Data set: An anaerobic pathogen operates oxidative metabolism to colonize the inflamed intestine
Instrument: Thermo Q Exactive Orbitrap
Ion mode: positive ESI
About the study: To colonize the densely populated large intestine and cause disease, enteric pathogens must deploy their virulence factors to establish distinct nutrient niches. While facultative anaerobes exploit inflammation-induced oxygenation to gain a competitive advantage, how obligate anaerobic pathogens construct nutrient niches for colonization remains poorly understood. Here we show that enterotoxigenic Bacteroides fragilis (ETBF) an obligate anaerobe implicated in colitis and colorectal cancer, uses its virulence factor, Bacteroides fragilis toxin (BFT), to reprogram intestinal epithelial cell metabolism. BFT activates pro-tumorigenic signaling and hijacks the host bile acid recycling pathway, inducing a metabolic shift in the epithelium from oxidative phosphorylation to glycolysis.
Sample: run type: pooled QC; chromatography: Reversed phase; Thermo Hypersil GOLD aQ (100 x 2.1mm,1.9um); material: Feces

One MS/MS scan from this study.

dict(Spectrum="F1", Precursor=335.0222, Energy=30, RtS=554, mz=[70.065, 73.028, 84.081, 86.097, 89.060, 102.068, 126.091, 133.086, 155.099, 164.144, 177.113, 212.825, 215.050, 221.138, 255.065, 263.164, 318.196, 335.022], h=[42, 69, 59, 35, 382, 53, 41, 200, 42, 35, 139, 36, 31, 62, 999, 39, 57, 294], ann=["", "C3H5O2+", "", "", "", "", "", "", "", "", "", "", "", "", "C15H11O4+ (loss of SO3)", "", "", "C15H11O7S+ (precursor)"])
ID: Likely formula C15H10O7S ([M+H]+, ion C15H11O7S+). This scan alone may not settle the call. The spectrum may be mixed.
Candidates for C15H10O7S [M+H]+, with the chance of each: Daidzein 4'-sulfate, O=c1c(-c2ccc(OS(=O)(=O)O)cc2)coc2cc(O)ccc12: 17% | [3-(4-hydroxyphenyl)-4-oxochromen-7-yl] hydrogen sulfate, O=c1c(-c2ccc(O)cc2)coc2cc(OS(=O)(=O)O)ccc12: 6% | other: 77%
